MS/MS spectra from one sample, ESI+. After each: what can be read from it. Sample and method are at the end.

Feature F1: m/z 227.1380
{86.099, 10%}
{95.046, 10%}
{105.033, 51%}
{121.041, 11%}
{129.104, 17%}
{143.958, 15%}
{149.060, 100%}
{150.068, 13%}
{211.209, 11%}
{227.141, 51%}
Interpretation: Best ion formula, uncertain: C11H19N2O3+. This scan alone may not settle the call. RT 1.9 min.

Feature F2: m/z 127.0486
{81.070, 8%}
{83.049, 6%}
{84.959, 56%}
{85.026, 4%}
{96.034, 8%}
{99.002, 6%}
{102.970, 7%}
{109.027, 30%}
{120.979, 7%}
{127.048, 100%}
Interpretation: No confident formula. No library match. RT 1.9 min.

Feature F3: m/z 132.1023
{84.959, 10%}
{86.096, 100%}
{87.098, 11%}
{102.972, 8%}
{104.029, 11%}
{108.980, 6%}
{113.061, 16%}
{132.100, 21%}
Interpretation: Precursor loses CH2O2 to 86.096. [M+H]+ of C6H13NO2; a weak lead is Leucine, CC(C)CC(N)C(=O)O or something close to it. Likely class: Carboxylic acids and derivatives. This scan alone may not settle the call. RT 1.9 min.
Chance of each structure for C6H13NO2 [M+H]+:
- Leucine, CC(C)CC(N)C(=O)O, p=57%
- Isoleucine, CCC(C)C(N)C(=O)O, p=5%
- other, p=38%

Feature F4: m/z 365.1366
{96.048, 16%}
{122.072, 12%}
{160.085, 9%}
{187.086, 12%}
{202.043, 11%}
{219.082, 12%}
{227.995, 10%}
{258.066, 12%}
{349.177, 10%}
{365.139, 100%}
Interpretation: Best ion formula, uncertain: C20H22NaO5+. This scan alone may not settle the call. RT 1.9 min.

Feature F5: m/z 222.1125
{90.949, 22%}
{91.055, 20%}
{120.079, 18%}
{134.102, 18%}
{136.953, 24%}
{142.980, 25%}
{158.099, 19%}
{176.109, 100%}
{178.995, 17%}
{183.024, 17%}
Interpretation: Likely formula C12H15NO3 ([M+H]+, ion C12H16NO3+). Some main peaks are unassigned, so the spectrum may be mixed. RT 1.9 min.

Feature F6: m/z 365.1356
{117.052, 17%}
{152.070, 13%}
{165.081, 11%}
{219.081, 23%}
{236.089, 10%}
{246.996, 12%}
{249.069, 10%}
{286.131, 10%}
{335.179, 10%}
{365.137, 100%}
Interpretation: No confident formula. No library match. RT 1.9 min.

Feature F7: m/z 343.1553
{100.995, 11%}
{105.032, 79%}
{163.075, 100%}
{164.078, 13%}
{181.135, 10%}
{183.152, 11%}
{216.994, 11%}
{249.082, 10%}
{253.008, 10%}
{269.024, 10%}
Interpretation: [M+H]+ of C20H22O5; probably Di(propylene glycol) dibenzoate, CC(COCC(C)OC(=O)c1ccccc1)OC(=O)c1ccccc1 or a near isomer. RT 1.9 min.

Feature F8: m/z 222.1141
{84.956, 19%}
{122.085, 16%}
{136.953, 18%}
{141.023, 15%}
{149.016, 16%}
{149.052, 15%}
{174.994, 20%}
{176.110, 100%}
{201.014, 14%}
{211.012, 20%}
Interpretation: Composition C12H16NO3+; not identified further. This scan alone may not settle the call. Some main peaks are unassigned, so the spectrum may be mixed. RT 2.0 min.

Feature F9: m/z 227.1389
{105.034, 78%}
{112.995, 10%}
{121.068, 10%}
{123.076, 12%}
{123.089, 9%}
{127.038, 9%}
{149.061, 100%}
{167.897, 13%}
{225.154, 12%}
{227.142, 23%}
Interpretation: Best ion formula, uncertain: C11H19N2O3+. This scan alone may not settle the call. RT 2.0 min.

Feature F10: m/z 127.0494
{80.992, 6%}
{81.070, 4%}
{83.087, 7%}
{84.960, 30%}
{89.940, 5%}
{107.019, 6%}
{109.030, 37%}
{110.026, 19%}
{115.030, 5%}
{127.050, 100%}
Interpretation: Best ion formula, uncertain: C5H7N2O2+. This scan alone may not settle the call. RT 2.0 min.

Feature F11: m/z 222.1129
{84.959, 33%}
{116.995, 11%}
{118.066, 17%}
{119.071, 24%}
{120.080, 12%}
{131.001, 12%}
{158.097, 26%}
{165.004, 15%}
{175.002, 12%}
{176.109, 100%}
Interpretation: Precursor loses CH2O2 + H2O to 158.097. Likely formula C12H15NO3 ([M+H]+, ion C12H16NO3+). RT 2.0 min.

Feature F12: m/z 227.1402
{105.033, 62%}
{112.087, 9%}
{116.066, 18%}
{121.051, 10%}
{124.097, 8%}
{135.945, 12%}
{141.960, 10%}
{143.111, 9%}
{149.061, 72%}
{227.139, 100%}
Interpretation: Best ion formula, uncertain: C11H19N2O3+. This scan alone may not settle the call. RT 2.0 min.

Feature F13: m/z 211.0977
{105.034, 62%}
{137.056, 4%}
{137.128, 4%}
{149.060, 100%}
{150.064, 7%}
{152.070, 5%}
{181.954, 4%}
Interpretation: [M+H]+ of C11H14O4, probably 2-(2-Hydroxyethoxy)ethyl benzoate, O=C(OCCOCCO)c1ccccc1. Likely class: Benzene and substituted derivatives. This scan alone may not settle the call. RT 2.0 min.
Chance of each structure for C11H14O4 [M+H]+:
- 2-(2-Hydroxyethoxy)ethyl benzoate, O=C(OCCOCCO)c1ccccc1, p=74%
- other, p=26%

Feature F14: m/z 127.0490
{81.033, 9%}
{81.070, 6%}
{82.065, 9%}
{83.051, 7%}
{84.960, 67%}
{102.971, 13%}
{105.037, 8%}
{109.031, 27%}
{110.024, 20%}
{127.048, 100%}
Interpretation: Small ions: 110.024 C5H4NO2+. No confident formula. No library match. RT 2.0 min.

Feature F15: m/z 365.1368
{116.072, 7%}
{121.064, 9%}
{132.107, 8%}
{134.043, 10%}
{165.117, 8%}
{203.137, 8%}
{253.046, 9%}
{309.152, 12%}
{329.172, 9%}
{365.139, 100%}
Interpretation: Best ion formula, uncertain: C20H22NaO5+. This scan alone may not settle the call. RT 2.0 min.

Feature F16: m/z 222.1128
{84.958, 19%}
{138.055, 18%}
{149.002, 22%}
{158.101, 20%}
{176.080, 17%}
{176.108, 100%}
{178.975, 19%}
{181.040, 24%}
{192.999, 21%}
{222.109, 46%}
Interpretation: Precursor loses CH2O2 to 176.108. Likely formula C12H15NO3 ([M+H]+, ion C12H16NO3+). Some main peaks are unassigned, so the spectrum may be mixed. RT 2.0 min.

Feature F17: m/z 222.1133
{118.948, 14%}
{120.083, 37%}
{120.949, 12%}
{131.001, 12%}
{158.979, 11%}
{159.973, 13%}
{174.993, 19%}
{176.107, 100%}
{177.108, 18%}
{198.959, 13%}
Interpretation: Precursor loses CH2O2 to 176.107. Likely formula C12H15NO3 ([M+H]+, ion C12H16NO3+). Some main peaks are unassigned, so the spectrum may be mixed. RT 2.0 min.

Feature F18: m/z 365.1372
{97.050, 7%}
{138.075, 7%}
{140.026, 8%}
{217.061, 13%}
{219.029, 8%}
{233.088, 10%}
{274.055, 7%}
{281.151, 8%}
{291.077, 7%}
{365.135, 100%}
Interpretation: Small ions: 97.050 C3H5N4+. No confident formula. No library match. RT 2.0 min.

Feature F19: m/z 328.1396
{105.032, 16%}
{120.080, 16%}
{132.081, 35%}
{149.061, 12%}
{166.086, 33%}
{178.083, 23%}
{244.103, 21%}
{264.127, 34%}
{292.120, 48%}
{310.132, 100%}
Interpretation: Precursor loses C6H10O5 to 166.086. Fragment formulas: 166.086 C9H12NO2+, 149.061 C9H9O2+, 132.081 C9H10N+, 120.080 C8H10N+. Likely formula C15H21NO7 ([M+H]+, ion C15H22NO7+). RT 2.1 min.

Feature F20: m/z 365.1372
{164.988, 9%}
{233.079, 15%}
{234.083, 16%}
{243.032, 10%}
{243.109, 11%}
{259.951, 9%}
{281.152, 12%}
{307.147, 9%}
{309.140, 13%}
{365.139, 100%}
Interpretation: Best ion formula, uncertain: C20H22NaO5+. This scan alone may not settle the call. RT 2.1 min.

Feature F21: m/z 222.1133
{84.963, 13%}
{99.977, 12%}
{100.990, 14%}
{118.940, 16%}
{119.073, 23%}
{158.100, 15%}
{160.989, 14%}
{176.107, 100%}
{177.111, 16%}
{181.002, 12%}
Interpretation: Precursor loses CH2O2 to 176.107. Likely formula C12H15NO3 ([M+H]+, ion C12H16NO3+). Some main peaks are unassigned, so the spectrum may be mixed. RT 2.1 min.

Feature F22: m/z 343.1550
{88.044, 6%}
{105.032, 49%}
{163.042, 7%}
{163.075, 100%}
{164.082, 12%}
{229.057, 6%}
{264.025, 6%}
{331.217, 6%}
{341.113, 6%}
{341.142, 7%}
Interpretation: [M+H]+ of C20H22O5; a weak lead is Di(propylene glycol) dibenzoate, CC(COCC(C)OC(=O)c1ccccc1)OC(=O)c1ccccc1 or something close to it. This scan alone may not settle the call. RT 2.1 min.
Chance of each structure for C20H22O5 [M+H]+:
- Di(propylene glycol) dibenzoate, CC(COCC(C)OC(=O)c1ccccc1)OC(=O)c1ccccc1, p=37%
- 2-(2-benzoyloxypropoxy)propyl benzoate, CC(COC(=O)c1ccccc1)OCC(C)OC(=O)c1ccccc1, p=20%
- 3-(3-benzoyloxypropoxy)propyl benzoate, O=C(OCCCOCCCOC(=O)c1ccccc1)c1ccccc1, p=10%
- other, p=33%

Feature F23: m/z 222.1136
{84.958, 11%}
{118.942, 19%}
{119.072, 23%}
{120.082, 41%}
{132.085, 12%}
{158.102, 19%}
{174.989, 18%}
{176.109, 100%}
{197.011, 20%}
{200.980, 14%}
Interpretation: Assigned ions: 120.082 C8H10N+, 119.072 C5H11O3+. Likely formula C12H15NO3 ([M+H]+, ion C12H16NO3+). RT 2.1 min.

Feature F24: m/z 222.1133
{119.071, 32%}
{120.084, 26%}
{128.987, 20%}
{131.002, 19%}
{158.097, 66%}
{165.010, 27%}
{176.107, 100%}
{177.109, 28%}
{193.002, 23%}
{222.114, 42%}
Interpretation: Precursor loses CH2O2 to 176.107, CH2O2 + H2O to 158.097. Peaks explained: 176.107 C11H14NO+, 158.097 C11H12N+, 119.071 C5H11O3+. Likely formula C12H15NO3 ([M+H]+, ion C12H16NO3+). Some main peaks are unassigned, so the spectrum may be mixed. RT 2.1 min.

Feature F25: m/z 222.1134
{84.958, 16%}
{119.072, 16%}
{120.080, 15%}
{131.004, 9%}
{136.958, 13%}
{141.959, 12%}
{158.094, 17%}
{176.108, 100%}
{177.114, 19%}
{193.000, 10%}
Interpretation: Precursor loses CH2O2 to 176.108. Fragments: 176.108 C11H14NO+, 120.080 C8H10N+. Likely formula C12H15NO3 ([M+H]+, ion C12H16NO3+). RT 2.1 min.

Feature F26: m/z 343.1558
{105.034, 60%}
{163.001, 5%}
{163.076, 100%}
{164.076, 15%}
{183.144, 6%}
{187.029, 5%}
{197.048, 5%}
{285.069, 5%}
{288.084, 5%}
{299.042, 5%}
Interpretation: Peaks explained: 163.076 C10H11O2+, 105.034 C7H5O+. [M+H]+ of C20H22O5; a weak lead is Di(propylene glycol) dibenzoate, CC(COCC(C)OC(=O)c1ccccc1)OC(=O)c1ccccc1 or something close to it. RT 2.1 min.
Chance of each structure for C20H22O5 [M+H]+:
- Di(propylene glycol) dibenzoate, CC(COCC(C)OC(=O)c1ccccc1)OC(=O)c1ccccc1, p=41%
- 2-(2-benzoyloxypropoxy)propyl benzoate, CC(COC(=O)c1ccccc1)OCC(C)OC(=O)c1ccccc1, p=22%
- 3-(3-benzoyloxypropoxy)propyl benzoate, O=C(OCCCOCCCOC(=O)c1ccccc1)c1ccccc1, p=11%
- other, p=26%

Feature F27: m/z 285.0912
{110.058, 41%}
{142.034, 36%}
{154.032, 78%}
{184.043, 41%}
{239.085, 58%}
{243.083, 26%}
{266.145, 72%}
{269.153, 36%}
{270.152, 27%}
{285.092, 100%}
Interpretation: Precursor loses CH2O2 to 239.085. No confident formula. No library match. RT 2.1 min.

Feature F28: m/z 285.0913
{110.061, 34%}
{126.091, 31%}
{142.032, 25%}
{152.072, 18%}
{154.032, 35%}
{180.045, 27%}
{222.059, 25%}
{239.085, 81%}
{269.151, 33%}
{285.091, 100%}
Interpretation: Precursor loses CH2O2 to 239.085. Main product ions: 239.085 C11H15N2O2S+, 154.032 C7H8NOS+. Best ion formula, uncertain: C12H17N2O4S+. RT 2.2 min.

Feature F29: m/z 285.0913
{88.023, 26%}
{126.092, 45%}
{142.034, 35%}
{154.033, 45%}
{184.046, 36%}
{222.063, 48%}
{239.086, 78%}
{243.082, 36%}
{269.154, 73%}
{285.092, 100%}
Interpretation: Precursor loses C2H2O to 243.082, CH2O2 to 239.086. Best ion formula, uncertain: C12H17N2O4S+. RT 2.2 min.

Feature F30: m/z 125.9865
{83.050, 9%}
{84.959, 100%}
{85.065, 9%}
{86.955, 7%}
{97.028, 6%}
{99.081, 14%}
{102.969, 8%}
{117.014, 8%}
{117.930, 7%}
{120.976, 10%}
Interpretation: Reads as calcium adduct ion (CaC3H4NO2+). This scan alone may not settle the call. RT 2.2 min.

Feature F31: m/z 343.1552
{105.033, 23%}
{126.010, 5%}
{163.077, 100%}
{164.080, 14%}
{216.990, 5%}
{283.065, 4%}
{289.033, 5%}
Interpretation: Main product ions: 163.077 C10H11O2+, 105.033 C7H5O+. [M+H]+ of C20H22O5; best candidate, uncertain: Di(propylene glycol) dibenzoate, CC(COCC(C)OC(=O)c1ccccc1)OC(=O)c1ccccc1. RT 2.2 min.
Chance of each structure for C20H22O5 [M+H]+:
- Di(propylene glycol) dibenzoate, CC(COCC(C)OC(=O)c1ccccc1)OC(=O)c1ccccc1, p=52%
- 2-(2-benzoyloxypropoxy)propyl benzoate, CC(COC(=O)c1ccccc1)OCC(C)OC(=O)c1ccccc1, p=9%
- 3-(3-benzoyloxypropoxy)propyl benzoate, O=C(OCCCOCCCOC(=O)c1ccccc1)c1ccccc1, p=8%
- other, p=31%

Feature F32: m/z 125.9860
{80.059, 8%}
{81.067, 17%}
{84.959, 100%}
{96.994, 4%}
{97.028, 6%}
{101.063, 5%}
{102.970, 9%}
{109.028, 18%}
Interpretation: Reads as calcium adduct ion (CaC3H4NO2+). RT 2.2 min.

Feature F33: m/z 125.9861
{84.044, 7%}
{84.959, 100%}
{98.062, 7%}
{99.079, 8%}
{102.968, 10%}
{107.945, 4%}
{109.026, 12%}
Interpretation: Reads as calcium adduct ion (CaC3H4NO2+). RT 2.2 min.

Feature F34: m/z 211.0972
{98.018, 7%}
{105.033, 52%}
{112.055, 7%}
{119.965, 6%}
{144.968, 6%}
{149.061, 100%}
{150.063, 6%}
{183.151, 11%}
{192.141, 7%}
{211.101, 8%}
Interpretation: Likely formula C11H14O4 ([M+H]+, ion C11H15O4+). Some main peaks are unassigned, so the spectrum may be mixed. RT 2.3 min.

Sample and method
Species: Homo sapiens
MS platform: maXis
Study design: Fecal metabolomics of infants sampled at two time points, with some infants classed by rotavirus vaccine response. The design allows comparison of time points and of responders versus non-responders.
Run details: recent antibiotic use: <1 week; clinical group: rotavirus vaccine responder; material: stool; extract: ethanol extraction
Data set: CMI - UVA Fecal Metabolomics 10.11.2018
